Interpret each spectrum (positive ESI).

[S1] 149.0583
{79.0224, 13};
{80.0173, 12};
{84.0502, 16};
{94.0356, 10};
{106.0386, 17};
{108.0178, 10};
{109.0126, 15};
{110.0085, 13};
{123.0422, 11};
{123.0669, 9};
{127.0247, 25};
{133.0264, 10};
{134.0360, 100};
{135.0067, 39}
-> No annotation. Observed at 0.2 min.

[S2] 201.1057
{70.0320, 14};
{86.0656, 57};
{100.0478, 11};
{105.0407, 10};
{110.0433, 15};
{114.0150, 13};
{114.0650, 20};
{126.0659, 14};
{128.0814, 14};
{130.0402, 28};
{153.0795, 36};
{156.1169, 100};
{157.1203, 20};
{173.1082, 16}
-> Not annotated. Observed at 0.5 min.

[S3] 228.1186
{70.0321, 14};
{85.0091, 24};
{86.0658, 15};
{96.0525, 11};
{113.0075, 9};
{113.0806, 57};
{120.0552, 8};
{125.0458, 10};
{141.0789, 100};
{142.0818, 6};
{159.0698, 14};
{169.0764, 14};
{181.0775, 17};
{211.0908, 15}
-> Precursor loses NH3 to 211.0908. Observed at 0.5 min.

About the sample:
Species: Staphylococcus sp.
Mass spectrometer: impact HD
Setting: human skin isolate
Medium: TSB
Extract: SPE HLB, 100% MeOH elution
Material: culture extract of skin isolate
Project: Human Skin Microbiome Isolates
Repository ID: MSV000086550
